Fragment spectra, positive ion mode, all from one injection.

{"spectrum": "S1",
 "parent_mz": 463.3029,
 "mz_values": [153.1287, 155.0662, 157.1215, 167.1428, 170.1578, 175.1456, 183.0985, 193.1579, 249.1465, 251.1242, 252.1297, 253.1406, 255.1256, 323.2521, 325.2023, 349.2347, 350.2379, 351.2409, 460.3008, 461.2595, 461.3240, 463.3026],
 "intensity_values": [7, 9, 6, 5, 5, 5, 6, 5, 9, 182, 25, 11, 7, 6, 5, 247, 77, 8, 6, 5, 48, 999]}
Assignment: C25H44NaO6+; most likely C25H44O6 as [M+Na]+. No structure assigned. Confidence 0.88. Observed at 4.6 min.
Annotated peaks: 251.1242 C12H20NaO4+ | 253.1406 C12H22NaO4+ | 349.2347 C19H34NaO4+ | 463.3026 precursor

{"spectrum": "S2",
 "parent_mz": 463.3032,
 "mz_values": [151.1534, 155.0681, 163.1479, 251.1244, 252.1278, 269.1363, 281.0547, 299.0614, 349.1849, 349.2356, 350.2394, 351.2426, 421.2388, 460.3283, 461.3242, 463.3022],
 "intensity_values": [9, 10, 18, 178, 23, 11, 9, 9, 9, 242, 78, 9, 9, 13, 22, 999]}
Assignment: C25H44NaO6+; most likely C25H44O6 as [M+Na]+. No structure assigned. Confidence 0.88. Observed at 4.7 min.
Annotated peaks: 155.0681 C6H12NaO3+ | 163.1479 C12H19+ | 251.1244 C12H20NaO4+ | 269.1363 C12H22NaO5+ | 349.2356 C21H33O4+ | 463.3022 precursor

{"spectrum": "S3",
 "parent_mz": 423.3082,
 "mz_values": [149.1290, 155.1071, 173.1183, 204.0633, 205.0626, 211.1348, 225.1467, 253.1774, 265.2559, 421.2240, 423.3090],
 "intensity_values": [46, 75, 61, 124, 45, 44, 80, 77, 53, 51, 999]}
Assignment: Best ion formula, uncertain: C23H44NaO5+. This scan alone may not settle the call. Observed at 4.7 min.

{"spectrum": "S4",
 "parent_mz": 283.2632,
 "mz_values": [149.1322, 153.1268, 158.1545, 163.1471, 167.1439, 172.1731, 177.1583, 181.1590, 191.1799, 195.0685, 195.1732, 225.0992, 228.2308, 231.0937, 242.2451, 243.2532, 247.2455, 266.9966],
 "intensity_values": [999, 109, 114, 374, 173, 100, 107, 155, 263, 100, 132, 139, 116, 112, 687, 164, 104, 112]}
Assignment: C18H35O2+; most likely C18H34O2 as [M+H]+. No structure assigned. Much of the strong signal is not assigned to this ion. Observed at 4.8 min.

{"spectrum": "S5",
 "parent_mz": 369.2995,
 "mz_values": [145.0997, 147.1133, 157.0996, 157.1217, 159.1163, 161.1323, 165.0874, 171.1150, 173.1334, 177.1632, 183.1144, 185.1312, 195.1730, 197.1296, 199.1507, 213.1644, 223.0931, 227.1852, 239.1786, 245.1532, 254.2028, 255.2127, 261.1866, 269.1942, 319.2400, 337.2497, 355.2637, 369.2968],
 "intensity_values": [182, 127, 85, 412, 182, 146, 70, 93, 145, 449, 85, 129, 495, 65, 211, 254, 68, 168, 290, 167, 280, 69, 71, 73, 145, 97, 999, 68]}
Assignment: Best ion formula, uncertain: C22H41O4+. Observed at 4.8 min.

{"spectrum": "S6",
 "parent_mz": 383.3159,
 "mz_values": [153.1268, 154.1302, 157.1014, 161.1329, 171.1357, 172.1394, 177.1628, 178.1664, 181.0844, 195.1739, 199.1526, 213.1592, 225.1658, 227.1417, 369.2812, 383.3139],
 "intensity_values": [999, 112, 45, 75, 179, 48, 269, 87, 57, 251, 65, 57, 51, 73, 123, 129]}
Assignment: [M+H]+ of C23H42O4; a weak lead is 3-[(Z)-dodec-5-enoyl]oxyundecanoic acid, CCCCCCC=CCCCC(=O)OC(CCCCCCCC)CC(=O)O or something close to it. This scan alone may not settle the call. Confidence 0.52. Observed at 5.1 min.
Annotated peaks: 153.1268 C10H17O+ | 157.1014 C12H13+ | 161.1329 C12H17+ | 177.1628 C13H21+ | 195.1739 C13H23O+ | 383.3139 precursor
Chance of each structure for C23H42O4 [M+H]+: 3-[(Z)-dodec-5-enoyl]oxyundecanoic acid, CCCCCCC=CCCCC(=O)OC(CCCCCCCC)CC(=O)O (0.36) | 3-undec-10-enoyloxydodecanoic acid, C=CCCCCCCCCC(=O)OC(CCCCCCCCC)CC(=O)O (0.07) | not listed (0.57)

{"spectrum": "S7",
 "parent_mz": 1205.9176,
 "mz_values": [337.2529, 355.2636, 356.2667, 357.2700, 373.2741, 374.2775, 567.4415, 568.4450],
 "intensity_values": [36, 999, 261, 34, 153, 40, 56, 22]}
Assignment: Ion formula C74H125O12+; adduct and structure open. Another ion of the same compound would help confirm this. Observed at 5.2 min.

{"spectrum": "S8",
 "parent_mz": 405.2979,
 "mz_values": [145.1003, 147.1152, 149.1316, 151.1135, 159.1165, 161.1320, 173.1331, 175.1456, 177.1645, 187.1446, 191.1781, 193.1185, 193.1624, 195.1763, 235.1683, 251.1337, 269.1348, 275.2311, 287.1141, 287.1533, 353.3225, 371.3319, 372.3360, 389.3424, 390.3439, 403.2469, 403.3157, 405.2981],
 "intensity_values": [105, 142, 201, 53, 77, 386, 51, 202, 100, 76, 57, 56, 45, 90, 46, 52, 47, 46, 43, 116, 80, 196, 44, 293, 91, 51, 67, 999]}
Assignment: Ion formula C23H42NaO4+; adduct and structure open. Another ion of the same compound would help confirm this. Observed at 5.2 min.

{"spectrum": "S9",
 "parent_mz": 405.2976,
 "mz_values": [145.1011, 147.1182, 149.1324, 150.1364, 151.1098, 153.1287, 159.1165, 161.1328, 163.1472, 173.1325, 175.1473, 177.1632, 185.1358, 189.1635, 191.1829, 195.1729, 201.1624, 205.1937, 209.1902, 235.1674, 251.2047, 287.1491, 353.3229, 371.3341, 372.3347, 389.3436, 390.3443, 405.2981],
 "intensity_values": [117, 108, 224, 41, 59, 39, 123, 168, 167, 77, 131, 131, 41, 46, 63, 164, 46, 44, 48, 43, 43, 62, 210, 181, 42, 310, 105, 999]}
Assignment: Ion formula C23H42NaO4+; adduct and structure open. Another ion of the same compound would help confirm this. Observed at 5.3 min.

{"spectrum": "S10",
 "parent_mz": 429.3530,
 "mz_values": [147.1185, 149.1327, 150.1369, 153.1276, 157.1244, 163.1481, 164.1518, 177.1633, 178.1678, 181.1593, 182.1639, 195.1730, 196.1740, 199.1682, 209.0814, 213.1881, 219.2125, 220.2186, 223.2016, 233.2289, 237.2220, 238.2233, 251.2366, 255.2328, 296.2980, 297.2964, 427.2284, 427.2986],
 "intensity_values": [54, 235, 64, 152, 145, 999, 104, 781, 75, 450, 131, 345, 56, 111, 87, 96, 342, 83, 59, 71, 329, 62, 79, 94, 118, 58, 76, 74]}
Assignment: Low-mass fragments fit 163.1481 C12H19+, 149.1327 C11H17+. No confident formula. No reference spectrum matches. Observed at 5.3 min.

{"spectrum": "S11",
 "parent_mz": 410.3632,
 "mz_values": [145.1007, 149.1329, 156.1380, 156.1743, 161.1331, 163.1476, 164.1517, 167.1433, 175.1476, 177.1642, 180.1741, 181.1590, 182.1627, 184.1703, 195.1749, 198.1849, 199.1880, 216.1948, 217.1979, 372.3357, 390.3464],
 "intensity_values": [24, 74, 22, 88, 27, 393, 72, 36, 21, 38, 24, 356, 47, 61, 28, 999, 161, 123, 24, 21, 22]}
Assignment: C25H48NO3+; most likely C25H47NO3 as [M+H]+. No structure assigned. Confidence 0.82. Observed at 5.3 min.
Annotated peaks: 149.1329 C11H17+ | 156.1743 C10H22N+ | 163.1476 C12H19+ | 181.1590 C12H21O+ | 198.1849 C12H24NO+ | 216.1948 C12H26NO2+

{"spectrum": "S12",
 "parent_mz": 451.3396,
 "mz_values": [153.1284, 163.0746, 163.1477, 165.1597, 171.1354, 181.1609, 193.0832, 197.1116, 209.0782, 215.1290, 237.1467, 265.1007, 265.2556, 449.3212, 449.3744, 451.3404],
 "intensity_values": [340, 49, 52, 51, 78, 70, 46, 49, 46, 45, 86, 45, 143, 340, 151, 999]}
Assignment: Ion formula C25H48NaO5+; adduct and structure open. Another ion of the same compound would help confirm this. Observed at 5.4 min.

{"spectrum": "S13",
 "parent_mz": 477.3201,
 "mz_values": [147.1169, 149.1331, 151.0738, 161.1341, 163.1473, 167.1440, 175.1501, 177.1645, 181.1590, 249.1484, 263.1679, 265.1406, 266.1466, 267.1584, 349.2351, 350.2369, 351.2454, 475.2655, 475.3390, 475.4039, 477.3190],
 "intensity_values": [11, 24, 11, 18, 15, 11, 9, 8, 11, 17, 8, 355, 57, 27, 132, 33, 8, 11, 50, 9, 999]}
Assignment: Best ion formula, uncertain: C26H46NaO6+. Confidence 0.73. Observed at 5.4 min.
Annotated peaks: 149.1331 C11H17+ | 163.1473 C12H19+ | 249.1484 C15H21O3+ | 265.1406 C13H22NaO4+ | 267.1584 C15H23O4+ | 349.2351 C19H34NaO4+ | 477.3190 precursor

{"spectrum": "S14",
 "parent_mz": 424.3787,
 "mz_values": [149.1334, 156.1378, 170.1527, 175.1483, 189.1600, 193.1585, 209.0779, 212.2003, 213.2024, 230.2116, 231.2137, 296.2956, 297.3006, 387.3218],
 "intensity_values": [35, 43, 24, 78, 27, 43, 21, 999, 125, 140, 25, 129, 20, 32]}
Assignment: Best ion formula, uncertain: C26H50NO3+. Confidence 0.73. Observed at 5.4 min.
Annotated peaks: 156.1378 C9H18NO+ | 175.1483 C13H19+ | 193.1585 C13H21O+ | 212.2003 C13H26NO+ | 230.2116 C13H28NO2+

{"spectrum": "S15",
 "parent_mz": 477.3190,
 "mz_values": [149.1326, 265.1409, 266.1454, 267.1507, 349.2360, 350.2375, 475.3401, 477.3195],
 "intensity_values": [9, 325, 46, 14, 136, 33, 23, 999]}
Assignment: Best ion formula, uncertain: C26H46NaO6+. Confidence 0.73. Observed at 5.5 min.
Annotated peaks: 265.1409 C13H22NaO4+ | 349.2360 C21H33O4+ | 477.3195 precursor

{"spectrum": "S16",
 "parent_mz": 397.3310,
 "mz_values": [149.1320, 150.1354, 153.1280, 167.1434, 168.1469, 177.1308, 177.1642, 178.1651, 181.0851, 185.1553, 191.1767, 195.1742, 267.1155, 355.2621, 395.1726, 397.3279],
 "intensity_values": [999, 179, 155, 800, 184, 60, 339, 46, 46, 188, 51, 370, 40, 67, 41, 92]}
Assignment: C24H45O4+; most likely C24H44O4 as [M+H]+. No structure assigned. Likely class: Fatty Acyls. Confidence 0.97. Observed at 5.5 min.
Annotated peaks: 149.1320 C11H17+ | 153.1280 C10H17O+ | 167.1434 C11H19O+ | 177.1642 C13H21+ | 181.0851 C10H13O3+ | 195.1742 C13H23O+ | 397.3279 precursor
Chance of each structure for C24H44O4 [M+H]+: 3-hydroxy undecanoic acid-C13:1, C=CCCCCCCCCCCC(=O)OC(CCCCCCCC)CC(=O)O (0.30) | 3-undec-10-enoyloxytridecanoic acid, C=CCCCCCCCCC(=O)OC(CCCCCCCCCC)CC(=O)O (0.20) | not listed (0.50)

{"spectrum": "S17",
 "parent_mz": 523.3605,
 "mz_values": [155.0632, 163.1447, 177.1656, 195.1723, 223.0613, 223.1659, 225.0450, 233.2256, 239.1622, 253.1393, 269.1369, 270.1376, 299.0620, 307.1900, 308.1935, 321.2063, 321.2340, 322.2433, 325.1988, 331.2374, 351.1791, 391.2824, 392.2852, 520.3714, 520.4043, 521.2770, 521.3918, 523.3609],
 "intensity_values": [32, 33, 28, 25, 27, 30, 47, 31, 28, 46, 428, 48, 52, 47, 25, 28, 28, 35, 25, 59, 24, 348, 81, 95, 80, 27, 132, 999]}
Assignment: Best ion formula, uncertain: C28H52NaO7+. Observed at 5.5 min.

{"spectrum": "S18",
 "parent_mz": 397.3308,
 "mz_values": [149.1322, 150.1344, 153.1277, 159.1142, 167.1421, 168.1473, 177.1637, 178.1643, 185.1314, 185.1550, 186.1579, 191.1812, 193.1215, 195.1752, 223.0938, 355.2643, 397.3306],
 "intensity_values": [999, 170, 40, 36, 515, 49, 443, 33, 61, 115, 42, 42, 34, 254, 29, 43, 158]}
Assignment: C24H45O4+; most likely C24H44O4 as [M+H]+. No structure assigned. Likely class: Fatty Acyls. Confidence 0.97. Observed at 5.5 min.
Annotated peaks: 149.1322 C11H17+ | 153.1277 C10H17O+ | 167.1421 C11H19O+ | 177.1637 C13H21+ | 185.1314 C14H17+ | 397.3306 precursor
Chance of each structure for C24H44O4 [M+H]+: 3-hydroxy undecanoic acid-C13:1, C=CCCCCCCCCCCC(=O)OC(CCCCCCCC)CC(=O)O (0.30) | 3-undec-10-enoyloxytridecanoic acid, C=CCCCCCCCCC(=O)OC(CCCCCCCCCC)CC(=O)O (0.20) | not listed (0.50)

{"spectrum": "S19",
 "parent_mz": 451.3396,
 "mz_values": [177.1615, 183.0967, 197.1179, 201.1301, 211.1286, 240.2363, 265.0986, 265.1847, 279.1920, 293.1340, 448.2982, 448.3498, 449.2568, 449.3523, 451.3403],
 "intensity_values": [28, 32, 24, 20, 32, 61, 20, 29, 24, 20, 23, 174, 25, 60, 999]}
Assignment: Ion formula C25H48NaO5+; adduct and structure open. Another ion of the same compound would help confirm this. Observed at 5.5 min.

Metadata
Acquired on: maXis
Method: LC-MS/MS, maXis Q-ToF, positive mode
Run type: standard
Material: synthetic acyl ester mixture with fatty acid C13:1
Project: Synthetic mixtures of acyl esters
MassIVE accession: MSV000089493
